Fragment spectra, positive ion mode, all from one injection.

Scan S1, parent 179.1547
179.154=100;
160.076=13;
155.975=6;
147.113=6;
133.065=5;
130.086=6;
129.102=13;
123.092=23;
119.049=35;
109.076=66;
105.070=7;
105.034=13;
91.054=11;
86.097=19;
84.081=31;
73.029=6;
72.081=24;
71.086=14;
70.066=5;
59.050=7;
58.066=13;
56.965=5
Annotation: Best ion formula, uncertain: C11H19N2+. tR 1.3 min.
Peaks: 179.154 = precursor; 123.092 = C7H11N2+ (loss of C4H8); 109.076 = C6H9N2+ (loss of C5H10); 105.070 = C8H9+ (loss of C3H10N2); 91.054 = C7H7+ (loss of C4H12N2); 86.097 = C5H12N+ (loss of C6H7N); 84.081 = C5H10N+ (loss of C6H9N); 72.081 = C4H10N+; 71.086 = C5H11+; 70.066 = C4H8N+; 58.066 = C3H8N+

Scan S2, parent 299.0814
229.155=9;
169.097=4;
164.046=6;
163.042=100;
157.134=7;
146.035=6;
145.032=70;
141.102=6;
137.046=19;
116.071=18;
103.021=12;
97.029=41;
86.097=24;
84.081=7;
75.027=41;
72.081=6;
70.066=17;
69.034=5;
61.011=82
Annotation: [M+H]+ of C11H14N4O4S, probably 5'-Methylthioinosine, CSCC1OC(n2cnc3c(=O)[nH]cnc32)C(O)C1O. Class: 5'-deoxyribonucleosides. tR 1.3 min.
Peaks: 169.097 = C8H13N2O2+; 163.042 = C6H11O3S+ (piece *C1OC(CSC)C(O)C1O); 145.032 = C6H9O2S+; 141.102 = C7H13N2O+; 137.046 = C5H5N4O+ (piece *n1cnc2c(=O)[nH]cnc21); 116.071 = C5H10NO2+; 103.021 = C4H7OS+; 97.029 = C5H5O2+; 86.097 = C5H12N+; 84.081 = C5H10N+; 75.027 = C3H7S+; 72.081 = C4H10N+; 70.066 = C4H8N+; 69.034 = C4H5O+; 61.011 = C2H5S+
Candidates for C11H14N4O4S [M+H]+, with the chance of each: 5'-Methylthioinosine, CSCC1OC(n2cnc3c(=O)[nH]cnc32)C(O)C1O, p=76%; other, p=24%

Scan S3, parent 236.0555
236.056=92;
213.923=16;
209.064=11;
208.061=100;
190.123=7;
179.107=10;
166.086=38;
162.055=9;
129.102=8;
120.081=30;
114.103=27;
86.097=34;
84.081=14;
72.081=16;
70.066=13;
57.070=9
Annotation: Likely formula C11H9NO5 ([M+H]+, ion C11H10NO5+). tR 1.3 min.

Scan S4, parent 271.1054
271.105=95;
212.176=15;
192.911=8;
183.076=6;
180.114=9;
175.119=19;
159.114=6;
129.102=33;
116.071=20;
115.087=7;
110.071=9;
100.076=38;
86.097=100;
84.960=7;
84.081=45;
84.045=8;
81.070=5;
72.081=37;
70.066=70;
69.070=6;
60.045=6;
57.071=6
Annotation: [M+K]+ of C10H20N2O4; a weak lead is Thr-Ile, CCC(C)C(NC(=O)C(N)C(C)O)C(=O)O or something close to it. Class: Carboxylic acids and derivatives. This ion alone may not settle the call. tR 1.3 min.
Peaks: 271.105 = precursor; 159.114 = C7H15N2O2+; 129.102 = C6H13N2O+; 116.071 = C5H10NO2+; 115.087 = C5H11N2O+; 100.076 = C5H10NO+; 86.097 = C5H12N+; 84.081 = C5H10N+; 84.045 = C4H6NO+; 81.070 = C6H9+; 72.081 = C4H10N+; 70.066 = C4H8N+; 69.070 = C5H9+; 60.045 = C2H6NO+; 57.071 = C4H9+

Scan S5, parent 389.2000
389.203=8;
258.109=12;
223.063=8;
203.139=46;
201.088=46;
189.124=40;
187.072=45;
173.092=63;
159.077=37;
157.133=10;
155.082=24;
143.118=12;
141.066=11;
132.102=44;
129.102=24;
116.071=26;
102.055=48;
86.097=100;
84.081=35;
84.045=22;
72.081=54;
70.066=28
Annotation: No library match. Formula: undetermined. By mass alone: 143.118 C7H15N2O+, 141.066 C6H9N2O2+, 116.071 C5H10NO2+, 102.055 C4H8NO2+, 86.097 C5H12N+, 84.081 C5H10N+, 84.045 C4H6NO+, 72.081 C4H10N+, 70.066 C4H8N+. Often a marker: 86.097 (leucine or isoleucine immonium), 84.081 (lysine or pipecolate immonium), 84.045 (glutamate or glutamine fragment); isomers are possible. tR 1.3 min.

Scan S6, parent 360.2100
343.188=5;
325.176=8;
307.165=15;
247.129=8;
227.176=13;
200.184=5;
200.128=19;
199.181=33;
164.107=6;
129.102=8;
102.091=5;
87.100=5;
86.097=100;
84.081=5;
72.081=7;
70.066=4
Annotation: [M+H]+ of C16H29N3O6; a weak lead is Leu-Ile-Asp, CCC(C)C(NC(=O)C(N)CC(C)C)C(=O)NC(CC(=O)O)C(=O)O or something close to it. tR 1.3 min.
Peaks: 343.188 = C16H27N2O6+ (loss of NH3); 325.176 = C16H25N2O5+ (loss of H2O + NH3); 307.165 = C16H23N2O4+ (loss of 2 H2O + NH3); 247.129 = C10H19N2O5+; 227.176 = C12H23N2O2+; 200.128 = C10H18NO3+; 199.181 = C11H23N2O+; 164.107 = C10H14NO+; 129.102 = C6H13N2O+; 102.091 = C5H12NO+; 86.097 = C5H12N+; 84.081 = C5H10N+; 72.081 = C4H10N+; 70.066 = C4H8N+

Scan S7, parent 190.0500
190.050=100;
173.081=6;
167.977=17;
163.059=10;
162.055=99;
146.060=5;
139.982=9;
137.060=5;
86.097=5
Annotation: [M+H]+ of C10H7NO3, probably Kynurenic acid, O=C(O)c1cc(=O)c2ccccc2[nH]1. Class: Quinolines and derivatives. tR 1.3 min.
Peaks: 190.050 = precursor; 162.055 = C9H8NO2+ (loss of CO); 146.060 = C9H8NO+ (loss of CO2)
Candidates for C10H7NO3 [M+H]+, with the chance of each: Kynurenic acid, O=C(O)c1cc(=O)c2ccccc2[nH]1, p=75%; other, p=25%

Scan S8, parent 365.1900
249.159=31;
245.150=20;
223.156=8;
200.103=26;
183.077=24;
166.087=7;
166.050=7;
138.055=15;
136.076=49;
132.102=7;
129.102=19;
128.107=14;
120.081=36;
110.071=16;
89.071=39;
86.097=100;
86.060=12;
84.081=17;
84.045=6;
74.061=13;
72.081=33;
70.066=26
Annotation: Likely formula C15H28N2O8 ([M+H]+, ion C15H29N2O8+). Class: Carboxylic acids and derivatives. A better scan would help confirm this. tR 1.3 min.
Peaks: 249.159 = C14H21N2O2+; 245.150 = C11H21N2O4+; 183.077 = C8H11N2O3+; 166.087 = C9H12NO2+; 166.050 = C8H8NO3+; 138.055 = C7H8NO2+; 136.076 = C8H10NO+; 132.102 = C6H14NO2+; 129.102 = C6H13N2O+; 128.107 = C7H14NO+; 120.081 = C8H10N+; 89.071 = C3H9N2O+; 86.097 = C5H12N+; 86.060 = C4H8NO+; 84.081 = C5H10N+; 84.045 = C4H6NO+; 74.061 = C3H8NO+; 72.081 = C4H10N+; 70.066 = C4H8N+

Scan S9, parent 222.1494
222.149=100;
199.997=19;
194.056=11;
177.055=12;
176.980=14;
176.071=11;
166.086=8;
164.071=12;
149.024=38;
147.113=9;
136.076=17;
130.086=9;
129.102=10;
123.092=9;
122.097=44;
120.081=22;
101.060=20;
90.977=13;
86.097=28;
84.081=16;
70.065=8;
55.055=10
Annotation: Best ion formula, uncertain: C13H20NO2+. A better scan would help confirm this. tR 1.3 min.
Peaks: 222.149 = precursor; 166.086 = C9H12NO2+ (loss of C4H8); 164.071 = C9H10NO2+ (loss of C4H10); 136.076 = C8H10NO+ (loss of C5H10O); 130.086 = C6H12NO2+ (loss of C7H8); 122.097 = C8H12N+; 120.081 = C8H10N+; 101.060 = C5H9O2+; 86.097 = C5H12N+; 84.081 = C5H10N+; 70.065 = C4H8N+; 55.055 = C4H7+

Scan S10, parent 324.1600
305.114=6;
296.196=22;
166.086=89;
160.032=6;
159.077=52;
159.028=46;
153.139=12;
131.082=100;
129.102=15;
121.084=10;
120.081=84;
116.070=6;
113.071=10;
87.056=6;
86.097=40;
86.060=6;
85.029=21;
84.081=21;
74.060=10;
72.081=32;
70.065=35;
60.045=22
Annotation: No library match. Formula: undetermined. By mass alone: 159.077 C6H11N2O3+, 153.139 C9H17N2+, 131.082 C5H11N2O2+, 120.081 C8H10N+, 116.070 C5H10NO2+, 113.071 C5H9N2O+, 87.056 C3H7N2O+, 86.097 C5H12N+, 86.060 C4H8NO+, 85.029 C4H5O2+, 84.081 C5H10N+, 74.060 C3H8NO+, 72.081 C4H10N+, 70.065 C4H8N+, 60.045 C2H6NO+. Often a marker: 120.081 (phenylalanine immonium), 86.097 (leucine or isoleucine immonium), 84.081 (lysine or pipecolate immonium); isomers are possible. tR 1.4 min.

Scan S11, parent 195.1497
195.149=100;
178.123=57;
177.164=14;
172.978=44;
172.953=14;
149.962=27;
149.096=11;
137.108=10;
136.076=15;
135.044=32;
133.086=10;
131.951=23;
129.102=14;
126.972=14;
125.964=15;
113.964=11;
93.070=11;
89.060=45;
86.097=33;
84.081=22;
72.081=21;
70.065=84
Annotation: Likely formula C11H15NO ([M+NH4]+, ion C11H19N2O+). A better scan would help confirm this. tR 1.4 min.
Peaks: 195.149 = precursor; 178.123 = C11H16NO+ (loss of NH3); 149.096 = C10H13O+ (loss of CH6N2); 137.108 = C8H13N2+ (loss of C3H6O); 136.076 = C8H10NO+ (loss of C3H9N); 129.102 = C6H13N2O+ (loss of C5H6); 93.070 = C7H9+; 86.097 = C5H12N+; 84.081 = C5H10N+; 72.081 = C4H10N+; 70.065 = C4H8N+

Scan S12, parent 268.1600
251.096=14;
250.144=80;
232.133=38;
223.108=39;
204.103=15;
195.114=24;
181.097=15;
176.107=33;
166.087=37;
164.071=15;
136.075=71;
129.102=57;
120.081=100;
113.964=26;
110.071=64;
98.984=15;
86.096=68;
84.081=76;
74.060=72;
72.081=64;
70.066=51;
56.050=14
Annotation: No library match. Formula: undetermined. By mass alone: 74.060 C3H8NO+, 72.081 C4H10N+, 56.050 C3H6N+. tR 1.4 min.

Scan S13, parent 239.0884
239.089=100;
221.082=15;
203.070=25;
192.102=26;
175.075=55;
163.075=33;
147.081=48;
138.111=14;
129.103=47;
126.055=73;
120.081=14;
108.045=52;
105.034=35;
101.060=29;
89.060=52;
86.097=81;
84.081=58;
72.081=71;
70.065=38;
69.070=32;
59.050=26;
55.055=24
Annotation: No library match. Tentative formulas, best first: C7H15N2O7+, score 0.69. If right, neutral C7H14N2O7, [M+H]+. Under C7H15N2O7+: main product ions: 126.055 C6H8NO2+, 108.045 C6H6NO+, 101.060 C5H9O2+, 89.060 C4H9O2+, 86.097 C5H12N+, 84.081 C5H10N+, 72.081 C4H10N+, 70.065 C4H8N+, 69.070 C5H9+, 59.050 C3H7O+, 55.055 C4H7+. tR 1.4 min.

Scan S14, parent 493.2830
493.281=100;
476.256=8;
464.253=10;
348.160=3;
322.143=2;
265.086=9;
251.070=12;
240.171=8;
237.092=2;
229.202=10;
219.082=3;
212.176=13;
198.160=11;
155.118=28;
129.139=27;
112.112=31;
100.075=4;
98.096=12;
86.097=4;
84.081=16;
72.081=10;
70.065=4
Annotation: [M+H]+ of C28H36N4O4; a weak lead is O=C1C2c3cc(ccc3OC2c2ccc(O)cc2)C2CC(O)=NCCCN1CCCCNCCCN2 or something close to it. Class: 2-arylbenzofuran flavonoids. tR 1.4 min.
Peaks: 493.281 = precursor; 476.256 = C28H34N3O4+ (loss of NH3); 464.253 = C27H34N3O4+ (loss of CH3N); 348.160 = C22H22NO3+; 322.143 = C20H20NO3+; 265.086 = C17H13O3+; 251.070 = C16H11O3+; 240.171 = C12H22N3O2+; 237.092 = C16H13O2+; 229.202 = C11H25N4O+; 219.082 = C16H11O+; 212.176 = C11H22N3O+; 198.160 = C10H20N3O+; 155.118 = C8H15N2O+; 129.139 = C7H17N2+; 112.112 = C7H14N+; 100.075 = C5H10NO+; 98.096 = C6H12N+; 86.097 = C5H12N+; 84.081 = C5H10N+; 72.081 = C4H10N+; 70.065 = C4H8N+
Candidates for C28H36N4O4 [M+H]+, with the chance of each: O=C1C2c3cc(ccc3OC2c2ccc(O)cc2)C2CC(O)=NCCCN1CCCCNCCCN2, p=36%; O=C1CC2NCCCNCCCCN(CCCN1)C(=O)C1c3c(cccc32)OC1c1ccc(O)cc1, p=12%; O=C1CC2NCCCNCCCCN(CCCN1)C(=O)C=Cc1ccc(O)c(c1)Oc1ccc2cc1, p=9%; O=C1CC2NCCCCNCCCN(CCCN1)C(=O)C1c3cc2ccc3OC1c1ccc(O)cc1, p=6%; other, p=37%

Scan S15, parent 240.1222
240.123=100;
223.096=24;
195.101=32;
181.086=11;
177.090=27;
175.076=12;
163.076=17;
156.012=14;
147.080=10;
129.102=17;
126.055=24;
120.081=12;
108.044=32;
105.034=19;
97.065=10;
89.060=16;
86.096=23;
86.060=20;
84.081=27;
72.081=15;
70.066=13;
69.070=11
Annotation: Best ion formula, uncertain: C12H18NO4+. tR 1.4 min.
Peaks: 240.123 = precursor; 223.096 = C12H15O4+ (loss of NH3); 195.101 = C11H15O3+ (loss of CH3NO); 181.086 = C10H13O3+ (loss of C2H5NO); 177.090 = C11H13O2+ (loss of CH5NO2); 175.076 = C11H11O2+ (loss of CH7NO2); 163.076 = C10H11O2+ (loss of C2H7NO2); 147.080 = C10H11O+ (loss of C2H7NO3); 126.055 = C6H8NO2+; 120.081 = C8H10N+; 108.044 = C6H6NO+; 105.034 = C7H5O+; 97.065 = C6H9O+; 89.060 = C4H9O2+; 86.096 = C5H12N+; 86.060 = C4H8NO+; 84.081 = C5H10N+; 72.081 = C4H10N+; 70.066 = C4H8N+; 69.070 = C5H9+

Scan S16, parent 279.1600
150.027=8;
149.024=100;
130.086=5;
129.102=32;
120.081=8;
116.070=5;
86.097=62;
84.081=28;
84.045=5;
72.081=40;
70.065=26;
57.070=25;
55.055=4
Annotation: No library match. Formula: undetermined. By mass alone: 120.081 C8H10N+, 86.097 C5H12N+, 84.081 C5H10N+, 72.081 C4H10N+, 70.065 C4H8N+, 57.070 C4H9+. Often a marker: 86.097 (leucine or isoleucine immonium), 84.081 (lysine or pipecolate immonium), 70.065 (proline immonium); isomers are possible. tR 1.4 min.

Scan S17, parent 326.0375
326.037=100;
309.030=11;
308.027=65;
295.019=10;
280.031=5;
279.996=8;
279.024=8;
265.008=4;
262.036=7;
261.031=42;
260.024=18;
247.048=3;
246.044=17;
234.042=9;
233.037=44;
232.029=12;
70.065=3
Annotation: [M+H]+ of C11H11N5O3S2, probably Urothion, CSc1c(C(O)CO)sc2nc3nc(N)[nH]c(=O)c3nc12. Class: Pteridines and derivatives. tR 1.4 min.
Peaks: 326.037 = precursor; 308.027 = C11H10N5O2S2+ (loss of H2O); 295.019 = C10H9N5O2S2+•; 280.031 = C10H10N5OS2+ (loss of CH2O2); 279.996 = C9H6N5O2S2+ (loss of C2H6O); 279.024 = C10H9N5OS2+•; 261.031 = C10H7N5O2S+•; 260.024 = C10H6N5O2S+ (loss of CH6OS); 246.044 = C10H8N5OS+ (loss of CH4O2S); 233.037 = C9H7N5OS+•; 232.029 = C9H6N5OS+ (loss of C2H6O2S); 70.065 = C4H8N+
Candidates for C11H11N5O3S2 [M+H]+, with the chance of each: Urothion, CSc1c(C(O)CO)sc2nc3nc(N)[nH]c(=O)c3nc12, p=77%; other, p=23%

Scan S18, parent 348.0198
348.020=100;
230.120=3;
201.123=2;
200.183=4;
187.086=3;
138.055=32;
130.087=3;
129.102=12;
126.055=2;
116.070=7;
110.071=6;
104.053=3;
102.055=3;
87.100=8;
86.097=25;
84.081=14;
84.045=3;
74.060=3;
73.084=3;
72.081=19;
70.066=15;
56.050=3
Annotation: Composition C11H11N5NaO3S2+; not identified further. This ion alone may not settle the call. tR 1.4 min.

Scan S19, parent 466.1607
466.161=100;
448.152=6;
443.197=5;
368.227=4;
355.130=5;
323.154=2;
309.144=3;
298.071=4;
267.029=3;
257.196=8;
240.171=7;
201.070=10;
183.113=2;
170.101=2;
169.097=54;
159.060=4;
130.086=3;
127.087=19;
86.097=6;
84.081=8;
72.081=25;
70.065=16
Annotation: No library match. Tentative formulas, best first: C24H24N3O7+, score 0.63. If right, neutral C24H23N3O7, [M+H]+. Under C24H24N3O7+: peaks explained: 448.152 C24H22N3O6+, 355.130 C19H19N2O5+, 323.154 C23H19N2+, 298.071 C16H12NO5+, 201.070 C16H9+, 183.113 C9H15N2O2+, 169.097 C8H13N2O2+, 130.086 C6H12NO2+, 127.087 C6H11N2O+, 86.097 C5H12N+, 84.081 C5H10N+, 72.081 C4H10N+, 70.065 C4H8N+. Precursor loses H2O to 448.152. tR 1.4 min.

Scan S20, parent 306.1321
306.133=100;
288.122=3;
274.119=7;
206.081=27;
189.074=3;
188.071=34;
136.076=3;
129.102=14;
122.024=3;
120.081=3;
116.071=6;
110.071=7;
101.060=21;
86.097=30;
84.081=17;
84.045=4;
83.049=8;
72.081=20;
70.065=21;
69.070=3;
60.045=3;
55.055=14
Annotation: Best ion formula, uncertain: C16H20NO5+. A better scan would help confirm this. tR 1.4 min.
Peaks: 306.133 = precursor; 288.122 = C16H18NO4+ (loss of H2O); 206.081 = C11H12NO3+; 188.071 = C11H10NO2+; 136.076 = C8H10NO+; 122.024 = C6H4NO2+; 120.081 = C8H10N+; 116.071 = C5H10NO2+; 101.060 = C5H9O2+; 86.097 = C5H12N+; 84.081 = C5H10N+; 84.045 = C4H6NO+; 83.049 = C5H7O+; 72.081 = C4H10N+; 70.065 = C4H8N+; 69.070 = C5H9+; 60.045 = C2H6NO+; 55.055 = C4H7+

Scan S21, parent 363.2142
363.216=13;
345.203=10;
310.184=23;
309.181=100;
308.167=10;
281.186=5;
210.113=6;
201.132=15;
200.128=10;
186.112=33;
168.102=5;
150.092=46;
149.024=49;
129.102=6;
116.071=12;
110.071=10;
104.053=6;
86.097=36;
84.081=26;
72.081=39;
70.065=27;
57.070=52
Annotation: Likely formula C16H30N2O7 ([M+H]+, ion C16H31N2O7+). tR 1.4 min.
Peaks: 363.216 = precursor; 345.203 = C16H29N2O6+ (loss of H2O); 309.181 = C16H25N2O4+ (loss of 3 H2O); 281.186 = C15H25N2O3+ (loss of CH6O4); 200.128 = C10H18NO3+; 186.112 = C9H16NO3+; 168.102 = C9H14NO2+; 150.092 = C9H12NO+; 149.024 = C8H5O3+; 129.102 = C6H13N2O+; 116.071 = C5H10NO2+; 86.097 = C5H12N+; 84.081 = C5H10N+; 72.081 = C4H10N+; 70.065 = C4H8N+; 57.070 = C4H9+

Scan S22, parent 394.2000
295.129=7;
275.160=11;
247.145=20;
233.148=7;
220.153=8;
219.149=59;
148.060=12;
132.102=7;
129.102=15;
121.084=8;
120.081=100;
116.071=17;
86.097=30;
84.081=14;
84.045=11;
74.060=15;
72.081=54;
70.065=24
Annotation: [M+H]+ of C19H27N3O6; a weak lead is Val-Phe-Glu, CC(C)C(N)C(=O)NC(Cc1ccccc1)C(=O)NC(CCC(=O)O)C(=O)O or something close to it. tR 1.5 min.
Peaks: 295.129 = C14H19N2O5+ (loss of C5H9NO); 275.160 = C12H23N2O5+; 247.145 = C14H19N2O2+; 233.148 = C10H21N2O4+; 219.149 = C13H19N2O+; 148.060 = C5H10NO4+; 132.102 = C6H14NO2+; 129.102 = C6H13N2O+; 120.081 = C8H10N+; 116.071 = C5H10NO2+; 86.097 = C5H12N+; 84.081 = C5H10N+; 84.045 = C4H6NO+; 74.060 = C3H8NO+; 72.081 = C4H10N+; 70.065 = C4H8N+
Candidates for C19H27N3O6 [M+H]+, with the chance of each: Val-Phe-Glu, CC(C)C(N)C(=O)NC(Cc1ccccc1)C(=O)NC(CCC(=O)O)C(=O)O, p=54%; other, p=46%

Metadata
Organism or sample type: Rattus norvegicus
Acquired on: Q Exactive
Study design: Fecal metabolomics of male Sprague Dawley rats fed a control diet or a prebiotic diet (galactooligosaccharides and polydextrose) over several weeks. Samples were collected at two research sites, alongside environmental and blank controls.
Run details: material: feces
Dataset: ONR RatStudy
